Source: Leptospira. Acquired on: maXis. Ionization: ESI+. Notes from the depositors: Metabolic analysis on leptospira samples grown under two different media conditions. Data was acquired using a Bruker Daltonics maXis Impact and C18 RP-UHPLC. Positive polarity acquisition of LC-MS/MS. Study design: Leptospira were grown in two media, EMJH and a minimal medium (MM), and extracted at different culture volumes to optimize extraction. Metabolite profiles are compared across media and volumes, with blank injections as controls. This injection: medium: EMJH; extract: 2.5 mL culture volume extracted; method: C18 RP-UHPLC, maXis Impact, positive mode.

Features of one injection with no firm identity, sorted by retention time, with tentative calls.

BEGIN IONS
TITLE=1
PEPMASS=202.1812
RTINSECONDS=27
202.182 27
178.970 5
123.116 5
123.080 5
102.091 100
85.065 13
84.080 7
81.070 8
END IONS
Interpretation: Likely 4-Hydroxy-1-(2-hydroxyethyl)-2,2,6,6-tetramethylpiperidine, CC1(C)CC(O)CC(C)(C)N1CCO (C11H23NO2, [M+H]+). Likely class: Piperidines. Estimated probability 0.78.
Peak assignments: m/z 202.182 precursor; m/z 123.116 C9H15+ (loss of C2H9NO2); m/z 102.091 C5H12NO+; m/z 85.065 C5H9O+; m/z 84.080 C5H10N+ tetrahydropyridinium (piperidine type); m/z 81.070 C6H9+
Structure candidates for C11H23NO2 [M+H]+, most likely first: 4-Hydroxy-1-(2-hydroxyethyl)-2,2,6,6-tetramethylpiperidine, CC1(C)CC(O)CC(C)(C)N1CCO: 0.78; 1-hydroxy-2,2,6-trimethyl-6-propylpiperidin-4-ol, CCCC1(C)CC(O)CC(C)(C)N1O: 0.03; other: 0.19

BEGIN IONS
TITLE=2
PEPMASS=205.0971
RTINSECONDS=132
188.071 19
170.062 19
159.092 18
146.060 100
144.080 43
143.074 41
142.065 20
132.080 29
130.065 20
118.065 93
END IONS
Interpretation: Likely Tryptophan, NC(Cc1c[nH]c2ccccc12)C(=O)O (C11H12N2O2, [M+H]+). Likely class: Indoles and derivatives. Estimated probability 0.72.
Peak assignments: m/z 188.071 C11H10NO2+ (loss of NH3); m/z 170.062 C11H8NO+ (loss of H2O + NH3); m/z 159.092 C10H11N2+ tryptophan immonium; m/z 146.060 C9H8NO+ (loss of C2H5NO); m/z 144.080 C10H10N+ (loss of CH3NO2); m/z 142.065 C10H8N+ (loss of CH5NO2); m/z 132.080 C9H10N+ (loss of C2H3NO2); m/z 130.065 C9H8N+ indolylmethyl (quinolinium); m/z 118.065 C8H8N+ (loss of C3H5NO2)
Structure candidates for C11H12N2O2 [M+H]+, most likely first: Tryptophan, NC(Cc1c[nH]c2ccccc12)C(=O)O: 0.72; other: 0.28

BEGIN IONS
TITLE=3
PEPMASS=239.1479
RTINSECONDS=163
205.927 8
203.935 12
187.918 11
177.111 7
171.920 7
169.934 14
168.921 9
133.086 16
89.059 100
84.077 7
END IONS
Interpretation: Tentatively pentaethylene glycol, OCCOCCOCCOCCOCCO (C10H22O6, [M+H]+). Estimated probability 0.52.
Peak assignments: m/z 133.086 C6H13O3+; m/z 89.059 C4H9O2+
Structure candidates for C10H22O6 [M+H]+, most likely first: pentaethylene glycol, OCCOCCOCCOCCOCCO: 0.52; other: 0.48

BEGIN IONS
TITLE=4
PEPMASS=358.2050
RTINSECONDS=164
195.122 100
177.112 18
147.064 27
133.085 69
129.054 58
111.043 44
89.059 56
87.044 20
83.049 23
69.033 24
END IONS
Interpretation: Likely formula C14H28O9 ([M+NH4]+, ion C14H32NO9+). Estimated probability 0.80.
Peak assignments: m/z 195.122 C8H19O5+; m/z 147.064 C6H11O4+; m/z 133.085 C6H13O3+; m/z 129.054 C6H9O3+; m/z 111.043 C6H7O2+; m/z 89.059 C4H9O2+; m/z 87.044 C4H7O2+; m/z 83.049 C5H7O+; m/z 69.033 C4H5O+

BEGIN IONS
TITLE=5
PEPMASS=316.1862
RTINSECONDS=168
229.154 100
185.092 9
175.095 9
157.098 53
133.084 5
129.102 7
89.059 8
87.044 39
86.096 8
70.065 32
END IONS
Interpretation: Likely formula C14H25N3O5 ([M+H]+, ion C14H26N3O5+). Estimated probability 0.95.
Peak assignments: m/z 229.154 C11H21N2O3+ (loss of C3H5NO2); m/z 185.092 C8H13N2O3+; m/z 157.098 C7H13N2O2+; m/z 129.102 C6H13N2O+; m/z 89.059 C4H9O2+; m/z 87.044 C4H7O2+; m/z 86.096 C5H12N+; m/z 70.065 C4H8N+
Structure candidates for C14H25N3O5 [M+H]+, most likely first: Ser-Pro-Ile, CCC(C)C(NC(=O)C1CCCN1C(=O)C(N)CO)C(=O)O: 0.25; Ser-Pro-Leu, CC(C)CC(NC(=O)C1CCCN1C(=O)C(N)CO)C(=O)O: 0.07; other: 0.68

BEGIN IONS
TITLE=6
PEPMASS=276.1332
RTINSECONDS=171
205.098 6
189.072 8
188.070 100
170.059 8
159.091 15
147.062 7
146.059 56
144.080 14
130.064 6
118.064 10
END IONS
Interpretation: [M+H]+ of C14H17N3O3; probably Alanyl-tryptophan, CC(N)C(=O)NC(Cc1c[nH]c2ccccc12)C(=O)O or a near isomer. Likely class: Carboxylic acids and derivatives. Estimated probability 0.71.
Peak assignments: m/z 205.098 C11H13N2O2+ (loss of C3H5NO); m/z 188.070 C11H10NO2+ (loss of C3H8N2O); m/z 170.059 C11H8NO+; m/z 159.091 C10H11N2+; m/z 146.059 C9H8NO+; m/z 144.080 C10H10N+; m/z 130.064 C9H8N+; m/z 118.064 C8H8N+
Structure candidates for C14H17N3O3 [M+H]+, most likely first: Alanyl-tryptophan, CC(N)C(=O)NC(Cc1c[nH]c2ccccc12)C(=O)O: 0.71; other: 0.29

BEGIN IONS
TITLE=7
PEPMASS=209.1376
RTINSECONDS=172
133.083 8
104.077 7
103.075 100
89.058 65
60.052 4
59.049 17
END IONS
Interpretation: Likely COCCOCCOCCOCCO (C9H20O5, [M+H]+). Likely class: Organooxygen compounds. Estimated probability 0.81.
Peak assignments: m/z 103.075 C5H11O2+; m/z 89.058 C4H9O2+; m/z 59.049 C3H7O+
Structure candidates for C9H20O5 [M+H]+, most likely first: COCCOCCOCCOCCO: 0.81; other: 0.19

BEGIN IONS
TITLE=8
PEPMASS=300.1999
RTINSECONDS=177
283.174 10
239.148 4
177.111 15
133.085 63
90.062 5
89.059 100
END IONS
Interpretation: Tentatively Hexaethylene glycol, OCCOCCOCCOCCOCCOCCO (C12H26O7, [M+NH4]+). A better scan would help confirm this. Estimated probability 0.67.
Peak assignments: m/z 283.174 C12H27O7+ (loss of NH3); m/z 239.148 C10H23O6+ (loss of C2H7NO); m/z 133.085 C6H13O3+; m/z 89.059 C4H9O2+
Structure candidates for C12H26O7 [M+NH4]+, most likely first: Hexaethylene glycol, OCCOCCOCCOCCOCCOCCO: 0.67; other: 0.33

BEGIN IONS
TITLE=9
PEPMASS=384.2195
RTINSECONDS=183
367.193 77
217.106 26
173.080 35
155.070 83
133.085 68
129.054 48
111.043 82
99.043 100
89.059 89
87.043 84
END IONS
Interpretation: Likely formula C16H30O9 ([M+NH4]+, ion C16H34NO9+). Estimated probability 0.79.
Peak assignments: m/z 367.193 C16H31O9+ (loss of NH3); m/z 173.080 C8H13O4+; m/z 155.070 C8H11O3+; m/z 133.085 C6H13O3+; m/z 129.054 C6H9O3+; m/z 111.043 C6H7O2+; m/z 99.043 C5H7O2+; m/z 89.059 C4H9O2+; m/z 87.043 C4H7O2+
Structure candidates for C16H30O9 [M+NH4]+, most likely first: OCCOCCOCCOC=COC=COCCOCCOCCO: 0.26; other: 0.74

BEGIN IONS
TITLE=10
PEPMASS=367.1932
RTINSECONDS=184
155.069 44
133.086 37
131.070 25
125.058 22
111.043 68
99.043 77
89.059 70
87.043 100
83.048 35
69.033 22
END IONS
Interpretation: Likely formula C16H30O9 ([M+H]+, ion C16H31O9+). Estimated probability 0.75.
Peak assignments: m/z 155.069 C8H11O3+; m/z 133.086 C6H13O3+; m/z 131.070 C6H11O3+; m/z 125.058 C7H9O2+; m/z 111.043 C6H7O2+; m/z 99.043 C5H7O2+; m/z 89.059 C4H9O2+; m/z 87.043 C4H7O2+; m/z 83.048 C5H7O+; m/z 69.033 C4H5O+
Structure candidates for C16H30O9 [M+H]+, most likely first: OCCOCCOCCOC=COC=COCCOCCOCCO: 0.40; OCCOCCOCCOC1COC2C(OCCOCCO)COC12 (in silico): 0.06; other: 0.54

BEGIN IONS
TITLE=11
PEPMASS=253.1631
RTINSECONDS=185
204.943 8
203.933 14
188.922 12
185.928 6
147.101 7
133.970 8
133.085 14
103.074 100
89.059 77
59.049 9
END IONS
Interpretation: Likely 2,5,8,11,14-Pentaoxahexadecan-16-ol, COCCOCCOCCOCCOCCO (C11H24O6, [M+H]+). Likely class: Organooxygen compounds. Estimated probability 0.81.
Peak assignments: m/z 147.101 C7H15O3+; m/z 133.085 C6H13O3+; m/z 103.074 C5H11O2+; m/z 89.059 C4H9O2+; m/z 59.049 C3H7O+
Structure candidates for C11H24O6 [M+H]+, most likely first: 2,5,8,11,14-Pentaoxahexadecan-16-ol, COCCOCCOCCOCCOCCO: 0.81; other: 0.19

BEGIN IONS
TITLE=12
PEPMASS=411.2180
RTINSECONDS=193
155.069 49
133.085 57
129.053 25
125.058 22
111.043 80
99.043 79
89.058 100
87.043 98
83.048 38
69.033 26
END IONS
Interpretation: Likely formula C18H34O10 ([M+H]+, ion C18H35O10+). Estimated probability 0.87.
Peak assignments: m/z 155.069 C8H11O3+; m/z 133.085 C6H13O3+; m/z 129.053 C6H9O3+; m/z 125.058 C7H9O2+; m/z 111.043 C6H7O2+; m/z 99.043 C5H7O2+; m/z 89.058 C4H9O2+; m/z 87.043 C4H7O2+; m/z 83.048 C5H7O+; m/z 69.033 C4H5O+
Structure candidates for C18H34O10 [M+H]+, most likely first: OCCOCCOCCOC1COC2C(OCCOCCOCCO)COC12 (in silico): 0.10; other: 0.90

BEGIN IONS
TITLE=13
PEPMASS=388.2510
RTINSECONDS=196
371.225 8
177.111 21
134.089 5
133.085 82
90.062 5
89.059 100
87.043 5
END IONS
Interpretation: Likely Octaethylene glycol, OCCOCCOCCOCCOCCOCCOCCOCCO (C16H34O9, [M+NH4]+). Likely class: Organooxygen compounds. Estimated probability 0.89.
Peak assignments: m/z 371.225 C16H35O9+ (loss of NH3); m/z 133.085 C6H13O3+; m/z 89.059 C4H9O2+; m/z 87.043 C4H7O2+
Structure candidates for C16H34O9 [M+NH4]+, most likely first: Octaethylene glycol, OCCOCCOCCOCCOCCOCCOCCOCCO: 0.89; other: 0.11

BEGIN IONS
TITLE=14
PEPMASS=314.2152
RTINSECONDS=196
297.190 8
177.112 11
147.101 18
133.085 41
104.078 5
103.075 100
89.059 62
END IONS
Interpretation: Tentative composition C13H32NO7+. Estimated probability 0.73.
Peak assignments: m/z 297.190 C13H29O7+ (loss of NH3); m/z 147.101 C7H15O3+; m/z 133.085 C6H13O3+; m/z 103.075 C5H11O2+; m/z 89.059 C4H9O2+
Structure candidates for C13H28O7 [M+NH4]+, most likely first: hexaethylene glycol monomethyl ether, COCCOCCOCCOCCOCCOCCO: 0.20; other: 0.80

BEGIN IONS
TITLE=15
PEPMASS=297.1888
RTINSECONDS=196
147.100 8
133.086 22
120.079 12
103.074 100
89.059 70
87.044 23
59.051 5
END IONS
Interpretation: Likely hexaethylene glycol monomethyl ether, COCCOCCOCCOCCOCCOCCO (C13H28O7, [M+H]+). Likely class: Organooxygen compounds. Estimated probability 0.75.
Peak assignments: m/z 147.100 C7H15O3+; m/z 133.086 C6H13O3+; m/z 103.074 C5H11O2+; m/z 89.059 C4H9O2+; m/z 87.044 C4H7O2+; m/z 59.051 C3H7O+
Structure candidates for C13H28O7 [M+H]+, most likely first: hexaethylene glycol monomethyl ether, COCCOCCOCCOCCOCCOCCO: 0.75; other: 0.25

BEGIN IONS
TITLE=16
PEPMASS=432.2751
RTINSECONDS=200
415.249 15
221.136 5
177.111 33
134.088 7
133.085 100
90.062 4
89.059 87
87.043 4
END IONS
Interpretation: Likely Nonaethylene glycol, OCCOCCOCCOCCOCCOCCOCCOCCOCCO (C18H38O10, [M+NH4]+). Likely class: Organooxygen compounds. Estimated probability 0.79.
Peak assignments: m/z 221.136 C10H21O5+; m/z 133.085 C6H13O3+; m/z 89.059 C4H9O2+; m/z 87.043 C4H7O2+
Structure candidates for C18H38O10 [M+NH4]+, most likely first: Nonaethylene glycol, OCCOCCOCCOCCOCCOCCOCCOCCOCCO: 0.79; other: 0.21

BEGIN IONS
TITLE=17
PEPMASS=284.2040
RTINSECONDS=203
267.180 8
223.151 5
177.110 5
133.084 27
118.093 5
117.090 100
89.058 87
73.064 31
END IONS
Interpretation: Tentatively 3,6,9,12,15-Pentaoxaheptadecan-1-ol, CCOCCOCCOCCOCCOCCO (C12H26O6, [M+NH4]+). Likely class: Organooxygen compounds. Estimated probability 0.61.
Peak assignments: m/z 267.180 C12H27O6+ (loss of NH3); m/z 133.084 C6H13O3+; m/z 117.090 C6H13O2+; m/z 89.058 C4H9O2+; m/z 73.064 C4H9O+
Structure candidates for C12H26O6 [M+NH4]+, most likely first: 3,6,9,12,15-Pentaoxaheptadecan-1-ol, CCOCCOCCOCCOCCOCCO: 0.61; other: 0.39

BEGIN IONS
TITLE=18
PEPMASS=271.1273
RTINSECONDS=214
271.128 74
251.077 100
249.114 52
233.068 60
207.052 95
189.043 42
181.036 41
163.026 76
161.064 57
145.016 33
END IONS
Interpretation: Probably not a sample metabolite as such: calcium adduct ion, CaC9H24N2O3Na+. Estimated probability 0.55.

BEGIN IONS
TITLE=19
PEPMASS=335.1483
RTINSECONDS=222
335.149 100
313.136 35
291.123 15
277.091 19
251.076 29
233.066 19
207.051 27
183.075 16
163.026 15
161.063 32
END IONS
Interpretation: Probably not a sample metabolite as such: calcium adduct ion, CaC15H25N3O3+. Estimated probability 0.64.

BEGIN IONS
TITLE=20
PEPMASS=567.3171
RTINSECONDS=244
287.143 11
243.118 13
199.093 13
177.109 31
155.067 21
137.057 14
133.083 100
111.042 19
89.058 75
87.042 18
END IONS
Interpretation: Tentative composition C25H52NaO10S+. This spectrum alone may not be enough to confirm it.

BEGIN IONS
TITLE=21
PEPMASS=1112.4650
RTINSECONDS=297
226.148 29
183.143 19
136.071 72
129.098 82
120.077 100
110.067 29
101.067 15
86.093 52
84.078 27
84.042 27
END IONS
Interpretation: Tentative composition C49H70N13O13S2+. Estimated probability 0.56.
Peak assignments: m/z 136.071 C3H10N3O3+; m/z 120.077 C3H10N3O2+

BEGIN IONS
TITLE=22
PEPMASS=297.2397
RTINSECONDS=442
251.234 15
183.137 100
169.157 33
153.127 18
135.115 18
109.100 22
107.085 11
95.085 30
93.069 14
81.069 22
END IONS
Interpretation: Likely formula C18H32O3 ([M+H]+, ion C18H33O3+). Estimated probability 0.84.
Peak assignments: m/z 183.137 C11H19O2+; m/z 169.157 C11H21O+; m/z 153.127 C10H17O+; m/z 135.115 C10H15+; m/z 109.100 C8H13+; m/z 107.085 C8H11+; m/z 95.085 C7H11+; m/z 93.069 C7H9+; m/z 81.069 C6H9+

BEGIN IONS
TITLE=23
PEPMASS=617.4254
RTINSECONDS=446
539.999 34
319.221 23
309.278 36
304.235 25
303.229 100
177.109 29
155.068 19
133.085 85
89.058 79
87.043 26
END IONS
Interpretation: Tentatively Nonoxynol-9, CCCCCCCCCc1ccc(OCCOCCOCCOCCOCCOCCOCCOCCOCCO)cc1 (C33H60O10, [M+H]+). Estimated probability 0.58.
Peak assignments: m/z 309.278 C20H37O2+; m/z 303.229 C20H31O2+; m/z 133.085 C6H13O3+; m/z 89.058 C4H9O2+; m/z 87.043 C4H7O2+

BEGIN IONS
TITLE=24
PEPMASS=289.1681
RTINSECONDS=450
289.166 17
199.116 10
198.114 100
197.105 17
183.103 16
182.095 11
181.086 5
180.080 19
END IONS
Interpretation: Tentatively DTPD, Cc1ccccc1Nc1ccc(Nc2ccccc2C)cc1 (C20H20N2, [M+H]+). Likely class: Benzene and substituted derivatives. Estimated probability 0.68.
Peak assignments: m/z 182.095 C13H12N+; m/z 180.080 C13H10N+
Structure candidates for C20H20N2 [M+H]+, most likely first: DTPD, Cc1ccccc1Nc1ccc(Nc2ccccc2C)cc1: 0.68; 1-N,4-N-bis(4-methylphenyl)benzene-1,4-diamine, Cc1ccc(Nc2ccc(Nc3ccc(C)cc3)cc2)cc1: 0.08; 1-N,4-N-bis(3-methylphenyl)benzene-1,4-diamine, Cc1cccc(Nc2ccc(Nc3cccc(C)c3)cc2)c1: 0.03; other: 0.21

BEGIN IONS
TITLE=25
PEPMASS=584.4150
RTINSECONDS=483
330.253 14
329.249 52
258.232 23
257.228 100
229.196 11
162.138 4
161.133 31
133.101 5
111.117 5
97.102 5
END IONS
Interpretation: Likely formula C32H54O8 ([M+NH4]+, ion C32H58NO8+). Estimated probability 0.77.
Peak assignments: m/z 257.228 C19H29+; m/z 229.196 C17H25+; m/z 161.133 C12H17+; m/z 133.101 C10H13+; m/z 111.117 C8H15+; m/z 97.102 C7H13+

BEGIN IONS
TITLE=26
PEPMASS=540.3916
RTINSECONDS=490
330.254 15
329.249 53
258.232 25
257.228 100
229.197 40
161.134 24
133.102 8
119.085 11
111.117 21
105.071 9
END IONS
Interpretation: Tentatively CC(C)C1=CC2=CCC3C(C)(C(=O)OCCOCCOCCOCCOCCO)CCCC3(C)C2CC1 (C30H50O7, [M+NH4]+). Likely class: Prenol lipids. Estimated probability 0.68.
Peak assignments: m/z 257.228 C19H29+; m/z 229.197 C17H25+; m/z 161.134 C12H17+; m/z 133.102 C10H13+; m/z 119.085 C9H11+; m/z 111.117 C8H15+; m/z 105.071 C8H9+
Structure candidates for C30H50O7 [M+NH4]+, most likely first: CC(C)C1=CC2=CCC3C(C)(C(=O)OCCOCCOCCOCCOCCO)CCCC3(C)C2CC1: 0.68; other: 0.32

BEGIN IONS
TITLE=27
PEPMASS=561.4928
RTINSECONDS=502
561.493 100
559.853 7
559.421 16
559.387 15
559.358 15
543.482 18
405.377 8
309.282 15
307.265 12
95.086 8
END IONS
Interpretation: Tentative composition C36H65O4+. Likely class: Fatty Acyls. A better scan would help confirm this. Estimated probability 0.75.
Peak assignments: m/z 561.493 precursor; m/z 543.482 C36H63O3+ (loss of H2O); m/z 405.377 C27H49O2+; m/z 309.282 C20H37O2+; m/z 307.265 C20H35O2+; m/z 95.086 C7H11+

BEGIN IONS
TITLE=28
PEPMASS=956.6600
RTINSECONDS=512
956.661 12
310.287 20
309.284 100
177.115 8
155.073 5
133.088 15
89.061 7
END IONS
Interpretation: Tentative composition C48H94NO17+. Much of the strong signal is not assigned to this ion.

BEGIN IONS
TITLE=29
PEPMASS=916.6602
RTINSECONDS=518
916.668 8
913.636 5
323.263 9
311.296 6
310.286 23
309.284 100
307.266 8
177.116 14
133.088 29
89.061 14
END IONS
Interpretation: Tentative composition C46H94NO16+. This spectrum alone may not be enough to confirm it. Much of the strong signal is not assigned to this ion.

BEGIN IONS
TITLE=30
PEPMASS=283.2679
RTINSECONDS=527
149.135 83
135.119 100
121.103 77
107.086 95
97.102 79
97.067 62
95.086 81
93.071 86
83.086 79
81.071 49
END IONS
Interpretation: Likely formula C18H34O2 ([M+H]+, ion C18H35O2+). Estimated probability 0.84.
Peak assignments: m/z 135.119 C10H15+; m/z 121.103 C9H13+; m/z 107.086 C8H11+; m/z 97.102 C7H13+; m/z 95.086 C7H11+; m/z 93.071 C7H9+; m/z 83.086 C6H11+; m/z 81.071 C6H9+
